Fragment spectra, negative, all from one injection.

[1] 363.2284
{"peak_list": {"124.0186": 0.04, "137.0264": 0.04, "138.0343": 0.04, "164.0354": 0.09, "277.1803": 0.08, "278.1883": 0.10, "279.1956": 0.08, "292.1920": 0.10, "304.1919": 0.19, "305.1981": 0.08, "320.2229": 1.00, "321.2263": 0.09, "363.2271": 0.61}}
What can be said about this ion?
Precursor loses HNCO to 320.2229. Fragments: 320.2229 C19H30NO3-, 304.1919 C18H26NO3-. C20H31N2O4-; most likely C20H32N2O4 as [M-H]-. No structure assigned. Estimated probability 0.74. CE 27.5.

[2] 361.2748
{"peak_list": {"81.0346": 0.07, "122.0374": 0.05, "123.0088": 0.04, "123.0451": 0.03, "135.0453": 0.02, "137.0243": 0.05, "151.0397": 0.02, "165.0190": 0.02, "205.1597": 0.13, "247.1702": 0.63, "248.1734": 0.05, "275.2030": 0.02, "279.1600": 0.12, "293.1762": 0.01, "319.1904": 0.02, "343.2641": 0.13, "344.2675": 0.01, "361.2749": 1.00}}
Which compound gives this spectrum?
Precursor loses H2O to 343.2641. Fragment formulas: 343.2641 C23H35O2-, 247.1702 C16H23O2-, 205.1597 C14H21O-, 137.0243 C7H5O3-, 123.0451 C7H7O2-, 81.0346 C5H5O-. Tentatively 5-[(Z,11S)-11-hydroxyheptadec-8-enyl]benzene-1,3-diol, CCCCCCC(O)CC=CCCCCCCCc1cc(O)cc(O)c1 or a related isomer (C23H38O3, [M-H]-). Estimated probability 0.51. CE 27.5.
Ranked candidates for C23H38O3 [M-H]-: 5-[(Z,11S)-11-hydroxyheptadec-8-enyl]benzene-1,3-diol, CCCCCCC(O)CC=CCCCCCCCc1cc(O)cc(O)c1, p=0.42; not listed, p=0.58

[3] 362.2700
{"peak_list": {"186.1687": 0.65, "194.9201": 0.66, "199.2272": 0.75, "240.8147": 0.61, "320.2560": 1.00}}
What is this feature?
The ion is C22H36NO3-. CE 27.5.

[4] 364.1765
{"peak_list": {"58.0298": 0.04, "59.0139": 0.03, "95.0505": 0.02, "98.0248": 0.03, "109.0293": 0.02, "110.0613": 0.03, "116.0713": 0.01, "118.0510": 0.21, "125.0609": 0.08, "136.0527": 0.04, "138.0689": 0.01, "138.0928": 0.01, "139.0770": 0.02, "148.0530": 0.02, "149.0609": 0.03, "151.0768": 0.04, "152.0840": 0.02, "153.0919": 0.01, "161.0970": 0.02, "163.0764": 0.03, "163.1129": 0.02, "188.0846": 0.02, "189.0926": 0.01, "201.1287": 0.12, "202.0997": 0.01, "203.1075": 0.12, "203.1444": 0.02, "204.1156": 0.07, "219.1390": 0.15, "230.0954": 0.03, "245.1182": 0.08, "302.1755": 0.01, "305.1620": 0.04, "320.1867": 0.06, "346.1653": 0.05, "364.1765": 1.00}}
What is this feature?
Precursor loses H2O to 346.1653, CO2 to 320.1867. Fragments: 219.1390 C14H19O2-, 203.1075 C13H15O2-, 201.1287 C14H17O-, 118.0510 C4H8NO3-. Tentatively CC(C=CC1(O)C(C)=CC(=O)CC1(C)C)=CC(=O)NC(C(=O)O)C(C)O or a related isomer (C19H27NO6, [M-H]-). Estimated probability 0.51. CE 27.5.
Ranked candidates for C19H27NO6 [M-H]-: CC(C=CC1(O)C(C)=CC(=O)CC1(C)C)=CC(=O)NC(C(=O)O)C(C)O, p=0.26; CC(C=CC1(O)C(C)=CC(=O)CC1(C)C)=CC(=O)NC(CCO)C(=O)O (in silico), p=0.07; not listed, p=0.67

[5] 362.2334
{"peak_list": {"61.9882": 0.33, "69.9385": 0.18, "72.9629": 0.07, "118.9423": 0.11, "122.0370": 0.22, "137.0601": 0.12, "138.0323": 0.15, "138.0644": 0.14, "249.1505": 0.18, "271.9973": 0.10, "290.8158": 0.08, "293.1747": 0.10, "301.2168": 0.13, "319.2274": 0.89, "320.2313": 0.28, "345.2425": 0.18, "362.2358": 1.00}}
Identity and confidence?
Precursor loses HNCO to 319.2274. Fragment formulas: 319.2274 C20H31O3-, 301.2168 C20H29O2-, 249.1505 C15H21O3-, 137.0601 C8H9O2-. Tentative composition C21H32NO4-. Estimated probability 0.73. CE 27.5.

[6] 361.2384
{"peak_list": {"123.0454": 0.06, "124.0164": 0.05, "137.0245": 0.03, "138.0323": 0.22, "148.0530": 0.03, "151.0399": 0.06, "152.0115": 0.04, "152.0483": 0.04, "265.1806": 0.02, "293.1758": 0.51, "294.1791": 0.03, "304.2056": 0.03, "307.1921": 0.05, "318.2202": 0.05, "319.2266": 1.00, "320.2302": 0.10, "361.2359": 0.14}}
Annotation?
Precursor loses C5H8 to 293.1758. Fragment formulas: 293.1758 C17H25O4-, 151.0399 C8H7O3-, 123.0454 C7H7O2-. The ion is C22H33O4-. CE 27.5.

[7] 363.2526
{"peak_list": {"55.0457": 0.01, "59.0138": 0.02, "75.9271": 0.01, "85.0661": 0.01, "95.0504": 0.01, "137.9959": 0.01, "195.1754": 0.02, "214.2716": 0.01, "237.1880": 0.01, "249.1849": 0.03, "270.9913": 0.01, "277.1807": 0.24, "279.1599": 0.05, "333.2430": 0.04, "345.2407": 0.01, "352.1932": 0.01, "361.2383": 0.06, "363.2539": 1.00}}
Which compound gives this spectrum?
Precursor loses CH2O to 333.2430. Low-mass fragments fit 95.0504 C6H7O-, 85.0661 C5H9O-, 59.0138 C2H3O2-. No confident formula. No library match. CE 27.5.

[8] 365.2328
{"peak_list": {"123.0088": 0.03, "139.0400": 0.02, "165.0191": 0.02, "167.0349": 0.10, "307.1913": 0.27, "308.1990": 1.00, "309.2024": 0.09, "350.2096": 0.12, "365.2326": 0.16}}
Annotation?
Fragment formulas: 307.1913 C18H27O4-, 167.0349 C8H7O4-. Tentative composition C21H33O5-. Estimated probability 0.85. CE 27.5.

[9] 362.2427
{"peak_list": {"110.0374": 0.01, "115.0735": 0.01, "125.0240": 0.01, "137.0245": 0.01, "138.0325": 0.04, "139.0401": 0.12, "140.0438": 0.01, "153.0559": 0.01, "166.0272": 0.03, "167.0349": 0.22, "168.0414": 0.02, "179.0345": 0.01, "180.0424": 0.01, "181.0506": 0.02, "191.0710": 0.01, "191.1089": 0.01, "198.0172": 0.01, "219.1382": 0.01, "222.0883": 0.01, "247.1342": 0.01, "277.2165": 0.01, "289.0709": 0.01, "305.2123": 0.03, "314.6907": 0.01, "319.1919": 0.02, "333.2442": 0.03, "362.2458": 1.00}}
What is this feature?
Low-mass fragments fit 139.0401 C7H7O3-. No confident formula. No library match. CE 27.5.

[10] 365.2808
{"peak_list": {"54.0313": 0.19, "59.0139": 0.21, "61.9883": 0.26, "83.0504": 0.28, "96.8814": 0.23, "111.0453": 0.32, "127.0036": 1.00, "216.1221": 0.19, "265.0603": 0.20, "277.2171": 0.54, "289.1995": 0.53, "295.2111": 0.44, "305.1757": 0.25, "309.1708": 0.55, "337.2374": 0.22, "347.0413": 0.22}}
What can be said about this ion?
Low-mass fragments fit 127.0036 C5H3O4-, 111.0453 C6H7O2-, 83.0504 C5H7O-. No confident formula. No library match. CE 27.5.

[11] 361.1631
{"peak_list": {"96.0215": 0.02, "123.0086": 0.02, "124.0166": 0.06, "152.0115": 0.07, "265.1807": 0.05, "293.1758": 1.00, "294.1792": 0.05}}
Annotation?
Tentative composition C16H21N6O4-. CE 27.5.

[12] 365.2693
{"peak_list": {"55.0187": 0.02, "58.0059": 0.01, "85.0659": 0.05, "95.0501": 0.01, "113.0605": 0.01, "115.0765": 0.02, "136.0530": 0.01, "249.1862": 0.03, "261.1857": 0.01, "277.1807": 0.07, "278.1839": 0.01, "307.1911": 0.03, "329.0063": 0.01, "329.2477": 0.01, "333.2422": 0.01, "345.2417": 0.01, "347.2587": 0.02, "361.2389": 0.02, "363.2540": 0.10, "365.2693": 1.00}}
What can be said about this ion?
Precursor loses H2O to 347.2587, 2 H2O to 329.2477. Peaks explained: 307.1911 C18H27O4-, 277.1807 C17H25O3-, 249.1862 C16H25O2-, 85.0659 C5H9O-. C22H37O4-; most likely C22H38O4 as [M-H]-. No structure assigned. Estimated probability 1.00. CE 27.5.
Ranked candidates for C22H38O4 [M-H]-: CCCCC(O)C(O)CCCCCCCCCc1cc(O)cc(OC)c1 (in silico), p=0.08; CCCCC(O)C(O)CCCCCCCCCc1cc(O)c(C)c(O)c1 (in silico), p=0.04; not listed, p=0.88

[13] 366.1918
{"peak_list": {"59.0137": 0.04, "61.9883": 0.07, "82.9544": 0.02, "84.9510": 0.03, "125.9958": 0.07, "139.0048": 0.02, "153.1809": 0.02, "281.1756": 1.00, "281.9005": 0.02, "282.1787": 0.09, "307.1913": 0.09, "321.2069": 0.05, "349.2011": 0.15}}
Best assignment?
Fragments: 307.1913 C18H27O4-, 281.1756 C16H25O4-, 59.0137 C2H3O2-. Tentative composition C19H28NO6-. Estimated probability 0.64. CE 27.5.

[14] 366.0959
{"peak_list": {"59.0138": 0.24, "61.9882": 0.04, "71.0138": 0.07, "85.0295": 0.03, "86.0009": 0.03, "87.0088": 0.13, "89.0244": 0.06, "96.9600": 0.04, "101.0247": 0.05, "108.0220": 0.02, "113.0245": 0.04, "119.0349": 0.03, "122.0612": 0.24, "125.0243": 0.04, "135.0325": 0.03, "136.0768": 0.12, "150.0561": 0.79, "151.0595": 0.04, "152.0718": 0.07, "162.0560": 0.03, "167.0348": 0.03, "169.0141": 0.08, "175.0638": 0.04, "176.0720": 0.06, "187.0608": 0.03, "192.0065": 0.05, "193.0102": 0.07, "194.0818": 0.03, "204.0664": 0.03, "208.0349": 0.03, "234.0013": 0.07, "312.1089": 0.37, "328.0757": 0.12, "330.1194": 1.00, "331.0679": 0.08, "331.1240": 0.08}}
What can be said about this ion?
Precursor loses HCl to 330.1194. Fragments: 330.1194 C14H20NO8-, 312.1089 C14H18NO7-, 150.0561 C8H8NO2-, 122.0612 C7H8NO-, 87.0088 C3H3O3-, 59.0138 C2H3O2-. C14H21ClNO8-; most likely C14H21NO8 as [M+Cl]-. No structure assigned. Estimated probability 0.76. CE 27.5.
Ranked candidates for C14H21NO8 [M+Cl]-: Cc1ncc(COCC2OC(O)C(O)C(O)C2O)c(CO)c1O, p=0.06; Pyridoxine + O-Hex, Cc1ncc(COC2OC(CO)C(O)C(O)C2O)c(CO)c1O, p=0.06; not listed, p=0.88

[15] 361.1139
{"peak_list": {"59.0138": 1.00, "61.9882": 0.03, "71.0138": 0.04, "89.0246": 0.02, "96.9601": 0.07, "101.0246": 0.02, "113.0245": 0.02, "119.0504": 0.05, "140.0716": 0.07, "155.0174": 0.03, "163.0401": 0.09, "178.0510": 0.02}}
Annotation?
Fragments: 163.0401 C9H7O3-, 59.0138 C2H3O2-. Tentative composition C15H21O10-. Estimated probability 0.61. CE 27.5.

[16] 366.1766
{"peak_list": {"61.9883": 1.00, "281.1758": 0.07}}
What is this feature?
Tentative composition C15H28NO9-. Estimated probability 0.52. CE 27.5.

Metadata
Organism listed for the study: Ardisia japonica
Instrument: Q Exactive
Data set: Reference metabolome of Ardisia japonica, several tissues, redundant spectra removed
